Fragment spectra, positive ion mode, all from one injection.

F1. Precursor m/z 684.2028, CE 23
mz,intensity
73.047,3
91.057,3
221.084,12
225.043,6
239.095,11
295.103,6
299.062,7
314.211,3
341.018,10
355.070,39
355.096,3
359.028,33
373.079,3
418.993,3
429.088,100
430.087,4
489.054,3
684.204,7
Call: Likely siloxane background ion. (p = 0.95). Elutes at 1719 s.

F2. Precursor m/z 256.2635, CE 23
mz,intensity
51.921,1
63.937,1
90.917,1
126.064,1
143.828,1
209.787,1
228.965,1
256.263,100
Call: Tentative composition C16H34NO+. This scan alone may not settle the call. Elutes at 1720 s.

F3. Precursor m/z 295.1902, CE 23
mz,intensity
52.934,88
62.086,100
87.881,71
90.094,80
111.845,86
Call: Tentative composition C17H27O4+. Some main peaks are unassigned, so the spectrum may be mixed. The spectrum may be mixed. Elutes at 1721 s.

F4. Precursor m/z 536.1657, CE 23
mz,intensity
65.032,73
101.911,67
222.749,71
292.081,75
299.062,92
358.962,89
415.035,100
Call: Likely siloxane background ion. This scan alone may not settle the call. (p = 0.93). Elutes at 1721 s.

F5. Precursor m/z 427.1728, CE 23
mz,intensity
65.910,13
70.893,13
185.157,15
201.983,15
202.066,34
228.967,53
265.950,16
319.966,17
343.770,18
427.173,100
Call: Tentative composition C22H28NaO7+. Another ion of the same compound would help confirm this. Some main peaks are unassigned, so the spectrum may be mixed. Elutes at 1722 s.

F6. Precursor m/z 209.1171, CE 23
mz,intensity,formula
77.894,3,
89.002,3,
92.861,3,
99.973,3,
121.140,3,
135.080,74,C9H11O+ loss of C3H6O2
202.078,14,
209.117,100,C12H17O3+ (precursor)
Call: Tentative composition C12H17O3+. (p = 0.88). Elutes at 1723 s.
Possible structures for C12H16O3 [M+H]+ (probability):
- ethyl 2-(4-methoxyphenyl)propanoate, CCOC(=O)C(C)c1ccc(OC)cc1 0.11
- other 0.89

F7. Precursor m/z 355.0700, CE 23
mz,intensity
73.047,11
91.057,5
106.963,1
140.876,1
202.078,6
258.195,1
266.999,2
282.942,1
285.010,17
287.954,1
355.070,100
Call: Likely siloxane background ion. (p = 0.95). Elutes at 1724 s.

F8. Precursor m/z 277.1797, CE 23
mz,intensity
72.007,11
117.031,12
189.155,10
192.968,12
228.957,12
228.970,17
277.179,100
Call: Tentative composition C17H25O3+. This scan alone may not settle the call. Elutes at 1725 s.

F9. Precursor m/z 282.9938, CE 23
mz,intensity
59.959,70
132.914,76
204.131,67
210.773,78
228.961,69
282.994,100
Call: Likely inorganic or metal-containing ion. (p = 0.65) The spectrum may be mixed. Elutes at 1726 s.

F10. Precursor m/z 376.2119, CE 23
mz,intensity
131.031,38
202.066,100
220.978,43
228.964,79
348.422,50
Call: Tentative composition C21H30NO5+. This scan alone may not settle the call. Some main peaks are unassigned, so the spectrum may be mixed. Elutes at 1727 s.

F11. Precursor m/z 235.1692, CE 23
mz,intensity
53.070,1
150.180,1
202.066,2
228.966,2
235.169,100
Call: The ion is C15H23O2+. This scan alone may not settle the call. Elutes at 1728 s.

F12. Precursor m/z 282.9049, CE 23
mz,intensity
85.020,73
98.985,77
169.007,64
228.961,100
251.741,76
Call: Likely inorganic or metal-containing ion. (p = 0.65) The spectrum may be mixed. Elutes at 1730 s.

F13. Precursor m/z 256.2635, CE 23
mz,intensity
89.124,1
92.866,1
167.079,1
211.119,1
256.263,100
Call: Tentative composition C16H34NO+. Elutes at 1731 s.

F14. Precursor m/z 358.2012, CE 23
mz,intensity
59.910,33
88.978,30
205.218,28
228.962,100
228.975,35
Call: Tentative composition C21H28NO4+. This scan alone may not settle the call. Some main peaks are unassigned, so the spectrum may be mixed. Elutes at 1732 s.

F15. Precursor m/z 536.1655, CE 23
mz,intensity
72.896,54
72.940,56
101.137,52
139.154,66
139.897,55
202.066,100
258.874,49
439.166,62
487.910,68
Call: Likely siloxane background ion. This scan alone may not settle the call. (p = 0.93). Elutes at 1732 s.

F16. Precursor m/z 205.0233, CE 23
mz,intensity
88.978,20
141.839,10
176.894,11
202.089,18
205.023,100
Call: Likely inorganic or metal-containing ion. (p = 0.80) The spectrum may be mixed. Elutes at 1732 s.

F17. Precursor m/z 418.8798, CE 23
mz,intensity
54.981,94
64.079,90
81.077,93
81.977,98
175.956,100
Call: Likely inorganic or metal-containing ion. (p = 0.65) The spectrum may be mixed. Elutes at 1733 s.

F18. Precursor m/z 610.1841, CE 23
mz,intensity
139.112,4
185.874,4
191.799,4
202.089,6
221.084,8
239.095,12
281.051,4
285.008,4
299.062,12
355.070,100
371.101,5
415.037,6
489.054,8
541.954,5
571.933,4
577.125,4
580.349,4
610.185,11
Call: Likely siloxane background ion. (p = 0.95). Elutes at 1733 s.

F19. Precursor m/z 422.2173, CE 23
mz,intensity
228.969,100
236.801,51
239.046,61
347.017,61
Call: Tentative composition C22H32NO7+. This scan alone may not settle the call. Some main peaks are unassigned, so the spectrum may be mixed. Elutes at 1734 s.

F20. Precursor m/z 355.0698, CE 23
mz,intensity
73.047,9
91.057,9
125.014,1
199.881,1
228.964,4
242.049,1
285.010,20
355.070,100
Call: Likely siloxane background ion. (p = 0.95). Elutes at 1734 s.

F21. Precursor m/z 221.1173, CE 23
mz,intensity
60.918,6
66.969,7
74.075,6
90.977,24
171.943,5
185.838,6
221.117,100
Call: Tentative composition C13H17O3+. May be an in-source fragment. The spectrum may be mixed. Elutes at 1734 s.

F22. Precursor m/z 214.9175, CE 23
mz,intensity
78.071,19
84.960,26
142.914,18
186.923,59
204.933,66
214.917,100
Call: Tentative composition C5HClNaO4S+. This scan alone may not settle the call. Elutes at 1735 s.

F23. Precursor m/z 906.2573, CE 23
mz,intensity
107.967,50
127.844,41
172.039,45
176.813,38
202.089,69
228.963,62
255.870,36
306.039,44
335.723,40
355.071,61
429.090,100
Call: Likely siloxane background ion. This scan alone may not settle the call. (p = 0.93). Elutes at 1735 s.

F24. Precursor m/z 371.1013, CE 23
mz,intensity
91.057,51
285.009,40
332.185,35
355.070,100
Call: Likely siloxane background ion. This scan alone may not settle the call. (p = 0.93). Elutes at 1737 s.

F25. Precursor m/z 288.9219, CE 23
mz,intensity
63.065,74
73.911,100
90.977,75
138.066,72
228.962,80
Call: Likely inorganic or metal-containing ion. (p = 0.65). Elutes at 1737 s.

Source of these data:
Organism or sample type: Homo sapiens
Instrument: Thermo Orbitrap Exploris 240
Treatment: HCMV infection (TB40/E-GFP)
Strain: HFF-hTERT fibroblasts
Material: cultured fibroblast cells
Time: 48 hours post infection
Sample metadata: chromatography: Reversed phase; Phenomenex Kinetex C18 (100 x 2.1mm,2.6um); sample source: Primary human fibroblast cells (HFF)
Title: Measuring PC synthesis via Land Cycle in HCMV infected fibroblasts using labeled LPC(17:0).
